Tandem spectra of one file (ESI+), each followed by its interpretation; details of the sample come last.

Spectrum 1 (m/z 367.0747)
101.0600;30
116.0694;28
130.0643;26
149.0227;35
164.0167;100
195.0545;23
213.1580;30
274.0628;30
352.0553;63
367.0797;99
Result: Ion formula C18H16NaO7+; adduct and structure open. This ion alone may not settle the call. Some main peaks are unassigned, so the spectrum may be mixed. Retention time: 8.1 min.

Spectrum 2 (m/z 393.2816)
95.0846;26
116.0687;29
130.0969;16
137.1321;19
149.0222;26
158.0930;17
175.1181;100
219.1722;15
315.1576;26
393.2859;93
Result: Candidate ion formulas, none certain: C21H37N4O3+, score 0.52. The first would be C21H36N4O3 as [M+H]+. Assuming C21H37N4O3+: assigned ions: 219.1722 C15H23O+, 175.1181 C6H15N4O2+, 149.0222 C8H5O3+, 137.1321 C10H17+, 130.0969 C5H12N3O+, 95.0846 C7H11+. Retention time: 8.1 min.

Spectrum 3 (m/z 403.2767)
104.0323;28 C3H6NO3+
113.0965;24 C7H13O+
278.2486;56 C18H32NO+
280.2649;19 C18H34NO+
296.2602;89 C18H34NO2+
297.2643;27
314.2684;56 C18H36NO3+ (loss of C2H3NO3)
342.2634;56 C19H36NO4+ (loss of CH3NO2)
360.2746;100 C19H38NO5+ (loss of HNCO)
361.2764;21
Result: Ion C20H39N2O6+, likely [M+H]+ of C20H38N2O6; structure open. Retention time: 8.9 min.

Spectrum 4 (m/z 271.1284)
97.0638;70 C6H9O+
107.0099;21
107.0472;17 C7H7O+
115.0526;17 C9H7+
125.0590;100 C7H9O2+
136.9726;18
197.1248;17
212.1626;20
225.0930;20
255.1344;41
Result: Tentative composition C17H19O3+. This scan alone may not settle the call. Retention time: 7.8 min.

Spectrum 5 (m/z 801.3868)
102.0666;14 C3H8N3O+
117.0899;10 C6H13O2+
124.0798;14
133.0852;33
144.0760;8
146.0930;9
177.1121;12
654.3243;19
655.3267;8
801.3904;100 C44H54N6NaO7+ (precursor)
Result: Ion C44H54N6NaO7+, likely [M+Na]+ of C44H54N6O7; structure open. This ion alone may not settle the call. Retention time: 10.0 min.

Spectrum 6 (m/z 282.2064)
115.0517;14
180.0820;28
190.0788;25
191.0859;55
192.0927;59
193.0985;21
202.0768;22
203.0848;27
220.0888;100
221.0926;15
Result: Probably not a sample metabolite as such: calcium adduct ion, CaC15H32NO+. Retention time: 11.1 min.

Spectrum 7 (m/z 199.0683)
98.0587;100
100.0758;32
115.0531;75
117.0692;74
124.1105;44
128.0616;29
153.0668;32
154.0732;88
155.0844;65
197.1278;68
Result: Not annotated. Retention time: 7.4 min.

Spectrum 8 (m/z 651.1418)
102.0665;68
124.0796;59
133.0853;100 C6H13O3+
144.0764;27
146.0931;31
155.0986;17
166.0901;18
168.1067;12
177.1119;38
337.0684;43
Result: Tentative composition C34H28NaO12+. Retention time: 7.7 min.

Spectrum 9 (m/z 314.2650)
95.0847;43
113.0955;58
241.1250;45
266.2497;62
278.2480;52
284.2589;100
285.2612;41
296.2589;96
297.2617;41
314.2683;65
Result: Tentative composition C18H36NO3+. Retention time: 8.1 min.

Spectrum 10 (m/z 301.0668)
184.0520;7
212.0459;15
240.0414;21
243.0307;6
256.0363;7
257.0439;15 C14H9O5+ (loss of C2H4O)
268.0367;32
286.0475;100
287.0502;16
301.0707;18 C16H13O6+ (precursor)
Result: Tentative composition C16H13O6+. This scan alone may not settle the call. Retention time: 8.9 min.

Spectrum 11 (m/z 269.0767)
149.0586;81 C9H9O2+
152.0618;100
180.0804;63
181.0640;42 C13H9O+ (loss of C3H4O3)
197.0607;54 C13H9O2+ (loss of C3H4O2)
211.0744;66 C14H11O2+ (loss of C2H2O2)
223.0756;43 C15H11O2+ (loss of CH2O2)
226.0628;87
251.0707;42 C16H11O3+ (loss of H2O)
254.0569;62
Result: Tentative composition C16H13O4+. This scan alone may not settle the call. Retention time: 10.5 min.

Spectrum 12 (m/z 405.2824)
112.0861;19 C5H10N3+
115.0867;11 C5H11N2O+
116.0696;36 C5H10NO2+
133.1011;9 C10H13+
147.1137;8 C6H15N2O2+
158.0928;18
175.1197;38
215.1058;15 C14H15O2+
388.2608;8 C22H34N3O3+ (loss of NH3)
405.2849;100 C22H37N4O3+ (precursor)
Result: Ion C22H37N4O3+, likely [M+H]+ of C22H36N4O3; structure open. Class: Carboxylic acids and derivatives. This scan alone may not settle the call. Retention time: 8.1 min.

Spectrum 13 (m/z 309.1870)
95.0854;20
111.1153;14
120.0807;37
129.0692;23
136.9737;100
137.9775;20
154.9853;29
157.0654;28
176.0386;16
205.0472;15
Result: Fragments with one fitting formula: 111.1153 C8H15+. Retention time: 9.3 min.

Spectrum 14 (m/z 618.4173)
102.0665;71 C3H8N3O+
117.0901;14 C6H13O2+
124.0798;56
133.0852;100
144.0764;21 C5H10N3O2+
146.0932;31
155.0984;17
166.0899;14
168.1067;12
177.1120;33
Result: Ion formula C33H56N5O6+; adduct and structure open. This scan alone may not settle the call. Retention time: 8.2 min.

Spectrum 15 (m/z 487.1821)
105.0324;46 C7H5O+
133.0856;41
146.0598;100 C9H8NO+
158.0594;74 C10H8NO+
352.0961;47 C23H14NO3+
382.1068;63 C24H16NO4+
410.1025;86 C25H16NO5+ (loss of C3H11NO)
428.1137;70 C25H18NO6+ (loss of C3H9N)
452.1487;48 C28H22NO5+ (loss of H2O + NH3)
470.1620;50 C28H24NO6+ (loss of NH3)
Result: Ion C28H27N2O6+, likely [M+H]+ of C28H26N2O6; structure open. Retention time: 7.5 min.

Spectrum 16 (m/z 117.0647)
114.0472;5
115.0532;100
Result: Tentative composition C4H9N2O2+. Some main peaks are unassigned, so the spectrum may be mixed. Retention time: 8.4 min.

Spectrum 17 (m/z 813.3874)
120.0799;100 C8H10N+
133.0852;27
159.0917;49 C10H11N2+
287.1748;27
306.1594;39 C19H20N3O+
313.1541;27
315.1704;56
334.1547;47
499.2332;23
501.2488;18
Result: Tentative composition C47H53N6O7+. Retention time: 10.2 min.

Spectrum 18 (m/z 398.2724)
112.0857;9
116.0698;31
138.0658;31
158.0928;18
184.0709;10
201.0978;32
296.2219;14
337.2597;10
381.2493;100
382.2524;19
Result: Mass differences fit NH3 to 381.2493. Fragments with one fitting formula: 116.0698 C5H10NO2+. Retention time: 7.5 min.

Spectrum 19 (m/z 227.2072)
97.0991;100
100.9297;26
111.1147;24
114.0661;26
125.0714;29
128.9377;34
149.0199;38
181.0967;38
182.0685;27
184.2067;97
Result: Fragments with one fitting formula: 111.1147 C8H15+, 97.0991 C7H13+. Retention time: 9.4 min.

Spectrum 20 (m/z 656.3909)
102.0663;40 C3H8N3O+
124.0798;40
133.0850;100
144.0762;20
146.0932;30
155.0989;27
166.0897;27
177.1123;60
199.1246;21
221.1380;32
Result: Tentative composition C33H55N5NaO7+. This ion alone may not settle the call. Retention time: 7.5 min.

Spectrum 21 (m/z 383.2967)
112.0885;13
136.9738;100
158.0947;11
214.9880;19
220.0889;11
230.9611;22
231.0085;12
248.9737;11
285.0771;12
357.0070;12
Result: Tentative composition C20H39N4O3+. This scan alone may not settle the call. Some main peaks are unassigned, so the spectrum may be mixed. Retention time: 8.6 min.

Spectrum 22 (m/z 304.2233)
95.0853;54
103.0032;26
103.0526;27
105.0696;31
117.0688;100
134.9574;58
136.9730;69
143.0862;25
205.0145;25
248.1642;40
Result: Tentative composition C19H30NO2+. Some main peaks are unassigned, so the spectrum may be mixed. Retention time: 9.6 min.

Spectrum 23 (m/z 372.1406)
123.0074;80
137.0672;35
157.0643;51 C11H9O+
159.0439;62 C10H7O2+
173.0571;28 C11H9O2+
215.0369;100
215.1086;81
232.1316;57 C14H18NO2+
291.2417;29
355.2406;43
Result: Ion formula C20H22NO6+; adduct and structure open. This ion alone may not settle the call. Retention time: 7.5 min.

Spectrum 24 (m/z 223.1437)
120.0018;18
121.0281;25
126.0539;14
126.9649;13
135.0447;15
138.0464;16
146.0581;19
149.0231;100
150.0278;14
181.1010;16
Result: Tentative composition C12H19N2O2+. Some main peaks are unassigned, so the spectrum may be mixed. Retention time: 8.5 min.

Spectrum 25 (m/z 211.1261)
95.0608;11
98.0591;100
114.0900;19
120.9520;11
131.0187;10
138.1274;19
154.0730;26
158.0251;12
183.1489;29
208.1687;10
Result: Fragments with one fitting formula: 138.1274 C9H16N+, 95.0608 C5H7N2+. Retention time: 7.8 min.

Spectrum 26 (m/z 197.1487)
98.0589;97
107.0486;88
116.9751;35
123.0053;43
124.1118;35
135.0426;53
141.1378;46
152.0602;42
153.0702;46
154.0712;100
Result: No annotation. Retention time: 8.9 min.

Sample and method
Organism or sample type: Photorhabdus or Xenorhabdus
Instrument: impact
Preparation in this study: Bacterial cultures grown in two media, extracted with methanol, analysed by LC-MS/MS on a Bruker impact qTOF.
Material: bacterial culture extract
Method: Bruker impact qTOF LC-MS/MS
Extract: methanol
Study: PhotoXeno Thai screen
MassIVE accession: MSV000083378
